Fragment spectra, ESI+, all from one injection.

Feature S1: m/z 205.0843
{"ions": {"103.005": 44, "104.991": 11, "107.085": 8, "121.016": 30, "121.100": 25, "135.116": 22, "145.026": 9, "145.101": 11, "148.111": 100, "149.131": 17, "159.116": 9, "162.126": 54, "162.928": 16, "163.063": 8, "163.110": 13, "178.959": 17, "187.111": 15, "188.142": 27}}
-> Best ion formula, uncertain: C12H13O3+. The call may need more than this one scan. It comes off at 12.1 min.

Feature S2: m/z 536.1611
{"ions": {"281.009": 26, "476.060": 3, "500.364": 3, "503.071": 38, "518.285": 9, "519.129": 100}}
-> Likely siloxane background ion. A better scan would help confirm this. It comes off at 12.2 min.

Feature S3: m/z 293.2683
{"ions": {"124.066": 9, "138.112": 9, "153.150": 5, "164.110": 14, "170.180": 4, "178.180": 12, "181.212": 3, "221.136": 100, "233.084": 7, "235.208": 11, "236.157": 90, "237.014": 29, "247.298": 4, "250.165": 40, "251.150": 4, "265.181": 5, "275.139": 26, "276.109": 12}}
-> Ion formula C17H33N4+; adduct and structure open. A better scan would help confirm this. Some main peaks are unassigned, so the spectrum may be mixed. It comes off at 12.0 min.

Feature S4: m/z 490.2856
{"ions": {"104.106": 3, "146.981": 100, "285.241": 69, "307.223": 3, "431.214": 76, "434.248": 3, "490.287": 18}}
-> Tentatively the lipid LPC 14:0 (C22H46NO7P, [M+Na]+). A better scan would help confirm this. It comes off at 12.4 min.
Peak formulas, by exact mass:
490.287 = precursor
431.214 = C19H37NaO7P+
285.241 = C17H33O3+
146.981 = C2H5NaO4P+

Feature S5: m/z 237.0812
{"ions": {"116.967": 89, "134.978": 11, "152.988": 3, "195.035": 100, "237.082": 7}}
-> Reads as calcium adduct ion (CaC8H21O3S+). It comes off at 12.1 min.

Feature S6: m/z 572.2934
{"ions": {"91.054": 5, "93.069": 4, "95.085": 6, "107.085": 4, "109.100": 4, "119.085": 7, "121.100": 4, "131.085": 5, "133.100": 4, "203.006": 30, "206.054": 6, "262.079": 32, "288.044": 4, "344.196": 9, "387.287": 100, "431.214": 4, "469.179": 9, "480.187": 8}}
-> Best ion formula, uncertain: C28H47NO9P+. Class: Glycerophospholipids. It comes off at 12.4 min.
Peak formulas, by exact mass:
387.287 = C25H39O3+
344.196 = C17H31NO4P+
133.100 = C10H13+
131.085 = C10H11+
121.100 = C9H13+
119.085 = C9H11+
107.085 = C8H11+
95.085 = C7H11+
93.069 = C7H9+
91.054 = C7H7+

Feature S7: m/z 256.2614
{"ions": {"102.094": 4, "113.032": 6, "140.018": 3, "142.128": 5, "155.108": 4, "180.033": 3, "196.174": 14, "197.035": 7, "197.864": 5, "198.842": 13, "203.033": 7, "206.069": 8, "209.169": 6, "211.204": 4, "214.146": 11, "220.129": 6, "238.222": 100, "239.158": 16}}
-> Best ion formula, uncertain: C16H34NO+. A better scan would help confirm this. Some main peaks are unassigned, so the spectrum may be mixed. It comes off at 11.8 min.

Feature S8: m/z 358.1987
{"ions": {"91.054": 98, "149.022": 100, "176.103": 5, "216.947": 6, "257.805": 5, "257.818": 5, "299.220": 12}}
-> Best ion formula, uncertain: C21H28NO4+. It comes off at 12.0 min.
Peak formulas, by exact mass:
149.022 = C8H5O3+
91.054 = C7H7+

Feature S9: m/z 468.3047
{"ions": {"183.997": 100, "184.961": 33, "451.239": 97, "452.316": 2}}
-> Best ion formula, uncertain: C22H47NO7P+. A better scan would help confirm this. Some main peaks are unassigned, so the spectrum may be mixed. It comes off at 12.2 min.

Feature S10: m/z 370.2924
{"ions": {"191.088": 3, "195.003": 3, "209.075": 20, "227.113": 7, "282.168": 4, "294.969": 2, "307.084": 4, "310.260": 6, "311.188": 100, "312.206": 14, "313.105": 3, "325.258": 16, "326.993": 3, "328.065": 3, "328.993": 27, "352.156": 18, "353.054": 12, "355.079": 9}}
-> Ion formula C21H40NO4+; adduct and structure open. A better scan would help confirm this. Some main peaks are unassigned, so the spectrum may be mixed. It comes off at 12.3 min.

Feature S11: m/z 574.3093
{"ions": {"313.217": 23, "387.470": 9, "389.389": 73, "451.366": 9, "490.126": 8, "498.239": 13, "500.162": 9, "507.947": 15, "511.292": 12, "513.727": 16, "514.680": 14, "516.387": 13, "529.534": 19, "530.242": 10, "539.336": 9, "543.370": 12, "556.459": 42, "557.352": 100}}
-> Best ion formula, uncertain: C28H49NO9P+. Another ion of the same compound would help confirm this. Some main peaks are unassigned, so the spectrum may be mixed. It comes off at 12.1 min.

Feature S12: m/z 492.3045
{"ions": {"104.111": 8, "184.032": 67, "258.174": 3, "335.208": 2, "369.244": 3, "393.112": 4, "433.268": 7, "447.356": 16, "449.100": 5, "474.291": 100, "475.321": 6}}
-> Ion formula C24H47NO7P+; adduct and structure open. A better scan would help confirm this. It comes off at 12.2 min.

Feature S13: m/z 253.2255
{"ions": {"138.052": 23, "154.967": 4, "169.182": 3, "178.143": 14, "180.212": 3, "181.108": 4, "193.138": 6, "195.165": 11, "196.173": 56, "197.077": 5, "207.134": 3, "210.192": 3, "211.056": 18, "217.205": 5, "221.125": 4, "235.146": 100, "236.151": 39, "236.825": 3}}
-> Ion formula C15H29N2O+; adduct and structure open. A better scan would help confirm this. Some main peaks are unassigned, so the spectrum may be mixed. It comes off at 11.9 min.

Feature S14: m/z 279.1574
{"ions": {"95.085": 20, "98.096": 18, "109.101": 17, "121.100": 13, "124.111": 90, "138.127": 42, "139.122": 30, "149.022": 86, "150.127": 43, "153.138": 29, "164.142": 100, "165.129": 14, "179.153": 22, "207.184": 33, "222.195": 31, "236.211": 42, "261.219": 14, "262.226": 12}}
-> Best ion formula, uncertain: C16H23O4+. It comes off at 11.9 min.

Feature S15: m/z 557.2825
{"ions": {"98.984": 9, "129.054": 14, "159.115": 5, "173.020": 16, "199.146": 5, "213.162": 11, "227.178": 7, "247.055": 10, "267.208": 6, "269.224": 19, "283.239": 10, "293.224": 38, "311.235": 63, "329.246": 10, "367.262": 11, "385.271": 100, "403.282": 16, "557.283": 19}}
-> Likely the lipid LPG 22:6 (C28H45O9P, [M+H]+). It comes off at 12.0 min.
Peak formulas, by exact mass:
557.283 = precursor
403.282 = C25H39O4+
385.271 = C25H37O3+
367.262 = C25H35O2+
329.246 = C22H33O2+
311.235 = C22H31O+
293.224 = C22H29+
283.239 = C21H31+
269.224 = C20H29+
267.208 = C20H27+
227.178 = C17H23+
213.162 = C16H21+
199.146 = C15H19+
173.020 = C3H10O6P+
159.115 = C12H15+
129.054 = C6H9O3+
98.984 = H4O4P+

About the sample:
Species: Mus musculus
Sample: method: LC-MS/MS lipidomics, HSS T3 column, Velos Orbitrap, positive mode; material: lung; strain: C57BL/6J
Project: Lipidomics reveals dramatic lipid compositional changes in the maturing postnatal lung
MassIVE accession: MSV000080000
